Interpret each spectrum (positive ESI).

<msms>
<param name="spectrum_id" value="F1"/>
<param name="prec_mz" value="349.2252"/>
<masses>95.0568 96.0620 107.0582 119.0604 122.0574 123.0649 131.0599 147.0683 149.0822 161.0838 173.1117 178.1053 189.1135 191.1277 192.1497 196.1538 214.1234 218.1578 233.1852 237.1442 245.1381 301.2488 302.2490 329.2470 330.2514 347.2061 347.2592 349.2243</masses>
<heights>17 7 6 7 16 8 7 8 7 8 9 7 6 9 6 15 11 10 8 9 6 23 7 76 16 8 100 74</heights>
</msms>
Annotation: By mass alone: 119.0604 C7H7N2+. No formula scored well. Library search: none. Retention time: 318 s.

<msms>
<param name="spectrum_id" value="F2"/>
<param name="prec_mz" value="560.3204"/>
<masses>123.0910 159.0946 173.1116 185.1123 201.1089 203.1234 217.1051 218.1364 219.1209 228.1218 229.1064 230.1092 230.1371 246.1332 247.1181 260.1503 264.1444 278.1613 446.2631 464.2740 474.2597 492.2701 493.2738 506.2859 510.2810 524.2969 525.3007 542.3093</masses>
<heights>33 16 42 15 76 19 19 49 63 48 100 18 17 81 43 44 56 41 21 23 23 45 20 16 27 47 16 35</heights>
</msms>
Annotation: Precursor loses H2O to 542.3093, 2 H2O to 524.2969, 3 H2O to 506.2859. By mass alone: 123.0910 C7H11N2+. No formula scored well. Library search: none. Retention time: 318 s.

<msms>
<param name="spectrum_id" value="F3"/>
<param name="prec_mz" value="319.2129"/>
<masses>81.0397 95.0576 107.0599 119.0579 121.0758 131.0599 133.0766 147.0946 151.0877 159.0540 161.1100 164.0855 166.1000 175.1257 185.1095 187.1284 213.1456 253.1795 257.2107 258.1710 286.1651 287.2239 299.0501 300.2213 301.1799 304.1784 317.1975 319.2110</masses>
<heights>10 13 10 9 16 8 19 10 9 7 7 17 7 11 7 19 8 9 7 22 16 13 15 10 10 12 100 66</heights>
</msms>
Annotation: By mass alone: 121.0758 C7H9N2+, 107.0599 C6H7N2+. No formula scored well. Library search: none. Retention time: 319 s.

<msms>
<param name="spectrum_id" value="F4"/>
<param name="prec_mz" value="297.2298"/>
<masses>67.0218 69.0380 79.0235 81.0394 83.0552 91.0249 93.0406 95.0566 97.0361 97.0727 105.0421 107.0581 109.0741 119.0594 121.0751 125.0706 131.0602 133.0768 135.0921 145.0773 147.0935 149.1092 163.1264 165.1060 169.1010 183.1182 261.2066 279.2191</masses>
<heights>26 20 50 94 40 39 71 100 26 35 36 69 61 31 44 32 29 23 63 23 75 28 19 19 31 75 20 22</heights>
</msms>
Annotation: Precursor loses H2O to 279.2191. By mass alone: 135.0921 C8H11N2+. No formula scored well. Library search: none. Retention time: 322 s.

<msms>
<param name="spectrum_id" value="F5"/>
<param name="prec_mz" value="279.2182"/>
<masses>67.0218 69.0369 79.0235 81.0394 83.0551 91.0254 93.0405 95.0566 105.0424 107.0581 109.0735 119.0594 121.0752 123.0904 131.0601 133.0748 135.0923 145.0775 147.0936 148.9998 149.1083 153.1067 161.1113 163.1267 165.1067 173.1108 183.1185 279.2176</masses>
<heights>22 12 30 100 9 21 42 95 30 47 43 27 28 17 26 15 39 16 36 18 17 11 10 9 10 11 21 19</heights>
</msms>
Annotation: By mass alone: 121.0752 C7H9N2+. No formula scored well. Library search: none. Retention time: 322 s.

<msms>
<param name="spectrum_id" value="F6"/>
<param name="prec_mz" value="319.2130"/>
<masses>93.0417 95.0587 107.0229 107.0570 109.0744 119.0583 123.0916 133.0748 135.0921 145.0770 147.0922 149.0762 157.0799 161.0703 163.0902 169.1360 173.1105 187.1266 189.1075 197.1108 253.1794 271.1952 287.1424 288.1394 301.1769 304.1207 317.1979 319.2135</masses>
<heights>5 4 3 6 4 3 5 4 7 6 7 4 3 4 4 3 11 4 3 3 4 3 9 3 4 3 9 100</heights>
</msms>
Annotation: By mass alone: 147.0922 C9H11N2+, 135.0921 C8H11N2+, 123.0916 C7H11N2+. No formula scored well. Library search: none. Retention time: 322 s.

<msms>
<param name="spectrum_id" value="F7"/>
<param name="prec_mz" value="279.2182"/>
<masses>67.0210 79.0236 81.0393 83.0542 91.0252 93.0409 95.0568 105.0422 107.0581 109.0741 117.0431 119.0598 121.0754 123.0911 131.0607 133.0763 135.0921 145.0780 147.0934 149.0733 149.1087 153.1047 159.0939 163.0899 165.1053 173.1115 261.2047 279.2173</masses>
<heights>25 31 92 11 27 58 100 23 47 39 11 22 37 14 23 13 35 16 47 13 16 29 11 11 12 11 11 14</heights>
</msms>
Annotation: By mass alone: 135.0921 C8H11N2+, 123.0911 C7H11N2+, 121.0754 C7H9N2+, 119.0598 C7H7N2+. No formula scored well. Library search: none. Retention time: 324 s.

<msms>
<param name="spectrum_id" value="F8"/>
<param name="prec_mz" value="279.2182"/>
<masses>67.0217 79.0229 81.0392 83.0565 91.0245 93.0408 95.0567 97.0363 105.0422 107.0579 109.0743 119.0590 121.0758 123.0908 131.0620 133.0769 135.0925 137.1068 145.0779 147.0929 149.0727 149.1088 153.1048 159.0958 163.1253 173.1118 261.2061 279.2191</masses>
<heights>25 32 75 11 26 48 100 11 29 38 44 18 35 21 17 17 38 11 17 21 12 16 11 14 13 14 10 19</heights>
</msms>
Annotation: Precursor loses H2O to 261.2061. By mass alone: 137.1068 C8H13N2+, 121.0758 C7H9N2+. No formula scored well. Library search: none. Retention time: 325 s.

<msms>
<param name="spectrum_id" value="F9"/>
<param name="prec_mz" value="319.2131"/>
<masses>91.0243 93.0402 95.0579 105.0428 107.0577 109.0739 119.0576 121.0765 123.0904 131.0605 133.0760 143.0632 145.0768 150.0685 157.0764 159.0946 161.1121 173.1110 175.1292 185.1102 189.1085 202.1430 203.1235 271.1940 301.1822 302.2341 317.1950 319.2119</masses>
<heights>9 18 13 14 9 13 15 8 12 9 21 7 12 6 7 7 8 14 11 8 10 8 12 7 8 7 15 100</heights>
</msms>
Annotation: By mass alone: 157.0764 C10H9N2+, 121.0765 C7H9N2+. No formula scored well. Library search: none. Retention time: 325 s.

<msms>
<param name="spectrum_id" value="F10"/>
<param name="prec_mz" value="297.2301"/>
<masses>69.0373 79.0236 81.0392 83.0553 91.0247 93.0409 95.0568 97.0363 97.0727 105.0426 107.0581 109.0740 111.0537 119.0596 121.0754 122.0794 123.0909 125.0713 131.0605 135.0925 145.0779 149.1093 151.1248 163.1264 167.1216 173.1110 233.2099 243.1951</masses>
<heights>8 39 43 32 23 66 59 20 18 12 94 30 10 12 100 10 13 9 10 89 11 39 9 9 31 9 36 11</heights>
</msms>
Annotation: By mass alone: 125.0713 C6H9N2O+, 123.0909 C7H11N2+, 121.0754 C7H9N2+, 119.0596 C7H7N2+. No formula scored well. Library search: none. Retention time: 326 s.

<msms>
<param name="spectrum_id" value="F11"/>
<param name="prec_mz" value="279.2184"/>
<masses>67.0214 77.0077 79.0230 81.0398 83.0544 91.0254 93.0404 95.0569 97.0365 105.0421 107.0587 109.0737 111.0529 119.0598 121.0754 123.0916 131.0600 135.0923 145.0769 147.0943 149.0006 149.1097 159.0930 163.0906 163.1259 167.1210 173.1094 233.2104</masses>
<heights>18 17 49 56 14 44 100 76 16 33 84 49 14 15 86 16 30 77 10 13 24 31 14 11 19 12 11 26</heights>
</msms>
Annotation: By mass alone: 123.0916 C7H11N2+, 121.0754 C7H9N2+, 119.0598 C7H7N2+. No formula scored well. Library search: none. Retention time: 327 s.

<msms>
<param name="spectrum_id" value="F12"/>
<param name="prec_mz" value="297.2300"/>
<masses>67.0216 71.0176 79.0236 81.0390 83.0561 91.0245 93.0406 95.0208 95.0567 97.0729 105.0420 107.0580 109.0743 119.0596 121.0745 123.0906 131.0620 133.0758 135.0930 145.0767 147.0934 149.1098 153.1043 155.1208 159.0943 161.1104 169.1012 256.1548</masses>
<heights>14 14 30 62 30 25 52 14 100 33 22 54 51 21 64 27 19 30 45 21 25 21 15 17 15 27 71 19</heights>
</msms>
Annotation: By mass alone: 119.0596 C7H7N2+. No formula scored well. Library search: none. Retention time: 328 s.

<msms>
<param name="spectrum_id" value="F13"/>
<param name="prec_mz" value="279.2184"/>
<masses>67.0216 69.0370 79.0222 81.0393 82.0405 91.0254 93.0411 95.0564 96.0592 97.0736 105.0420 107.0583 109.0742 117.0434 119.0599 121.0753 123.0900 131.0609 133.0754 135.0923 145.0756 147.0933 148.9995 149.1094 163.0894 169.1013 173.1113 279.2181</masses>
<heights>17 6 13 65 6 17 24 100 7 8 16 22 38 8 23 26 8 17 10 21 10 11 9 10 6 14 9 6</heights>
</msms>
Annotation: By mass alone: 121.0753 C7H9N2+, 119.0599 C7H7N2+. No formula scored well. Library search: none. Retention time: 329 s.

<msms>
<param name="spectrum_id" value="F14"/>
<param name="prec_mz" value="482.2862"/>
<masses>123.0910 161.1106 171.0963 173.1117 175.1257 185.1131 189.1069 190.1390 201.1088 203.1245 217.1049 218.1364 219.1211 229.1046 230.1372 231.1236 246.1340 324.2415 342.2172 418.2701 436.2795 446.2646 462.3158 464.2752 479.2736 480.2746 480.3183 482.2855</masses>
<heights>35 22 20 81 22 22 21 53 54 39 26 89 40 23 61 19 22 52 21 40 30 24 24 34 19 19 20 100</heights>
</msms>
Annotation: Precursor loses H2O to 464.2752, 2 H2O to 446.2646, CH2O2 to 436.2795, CH2O2 + H2O to 418.2701. By mass alone: 123.0910 C7H11N2+. No formula scored well. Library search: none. Retention time: 329 s.

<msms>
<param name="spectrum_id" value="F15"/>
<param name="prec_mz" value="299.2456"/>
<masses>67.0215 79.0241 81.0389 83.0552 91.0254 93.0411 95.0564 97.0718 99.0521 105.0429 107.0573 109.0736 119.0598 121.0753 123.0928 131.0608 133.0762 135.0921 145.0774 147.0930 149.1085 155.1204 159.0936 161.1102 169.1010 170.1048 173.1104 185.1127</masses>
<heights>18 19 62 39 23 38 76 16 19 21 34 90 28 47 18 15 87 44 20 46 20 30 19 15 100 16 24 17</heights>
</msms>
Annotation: By mass alone: 135.0921 C8H11N2+, 121.0753 C7H9N2+. No formula scored well. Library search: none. Retention time: 330 s.

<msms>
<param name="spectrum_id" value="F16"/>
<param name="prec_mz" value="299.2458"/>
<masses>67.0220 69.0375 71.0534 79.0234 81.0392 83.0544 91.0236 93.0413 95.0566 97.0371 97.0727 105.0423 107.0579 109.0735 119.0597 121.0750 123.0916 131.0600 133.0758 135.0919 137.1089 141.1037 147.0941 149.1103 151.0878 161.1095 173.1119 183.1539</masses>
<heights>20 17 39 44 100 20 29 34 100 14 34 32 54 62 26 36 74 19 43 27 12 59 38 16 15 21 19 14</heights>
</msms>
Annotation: By mass alone: 135.0919 C8H11N2+, 123.0916 C7H11N2+, 119.0597 C7H7N2+. No formula scored well. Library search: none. Retention time: 334 s.

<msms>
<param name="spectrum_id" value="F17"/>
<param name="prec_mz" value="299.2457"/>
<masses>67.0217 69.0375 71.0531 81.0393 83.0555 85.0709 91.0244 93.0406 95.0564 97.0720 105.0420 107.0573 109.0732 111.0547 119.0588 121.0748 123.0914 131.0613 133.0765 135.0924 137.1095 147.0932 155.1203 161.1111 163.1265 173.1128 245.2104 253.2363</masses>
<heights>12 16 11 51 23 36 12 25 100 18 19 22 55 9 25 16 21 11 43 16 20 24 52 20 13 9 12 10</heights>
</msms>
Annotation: By mass alone: 123.0914 C7H11N2+. No formula scored well. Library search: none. Retention time: 336 s.

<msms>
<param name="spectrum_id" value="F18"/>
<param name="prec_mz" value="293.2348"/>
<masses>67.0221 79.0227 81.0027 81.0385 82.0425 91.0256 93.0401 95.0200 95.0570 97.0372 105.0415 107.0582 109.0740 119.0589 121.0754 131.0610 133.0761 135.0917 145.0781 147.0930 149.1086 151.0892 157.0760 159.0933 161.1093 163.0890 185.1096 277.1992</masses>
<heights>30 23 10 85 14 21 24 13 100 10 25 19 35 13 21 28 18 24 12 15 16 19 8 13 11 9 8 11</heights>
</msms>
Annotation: By mass alone: 135.0917 C8H11N2+, 121.0754 C7H9N2+. No formula scored well. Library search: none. Retention time: 336 s.

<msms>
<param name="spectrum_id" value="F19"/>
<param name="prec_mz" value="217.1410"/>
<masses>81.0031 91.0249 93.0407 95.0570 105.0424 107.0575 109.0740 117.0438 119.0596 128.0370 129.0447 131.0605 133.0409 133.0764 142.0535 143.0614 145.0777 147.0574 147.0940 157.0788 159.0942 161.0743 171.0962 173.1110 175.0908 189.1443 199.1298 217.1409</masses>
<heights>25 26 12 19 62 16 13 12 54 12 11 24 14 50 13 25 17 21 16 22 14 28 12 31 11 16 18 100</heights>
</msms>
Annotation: Precursor loses H2O to 199.1298. No formula scored well. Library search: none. Retention time: 337 s.

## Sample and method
Source given for the study: Several mushrooms species
Instrument: impact HD
Run details: material: mushroom fruiting body tissue; setting: wild collected, mushroom festival, rural; extract: methanol
Title: Mount Pisgah Mushrooms 2019 Samples
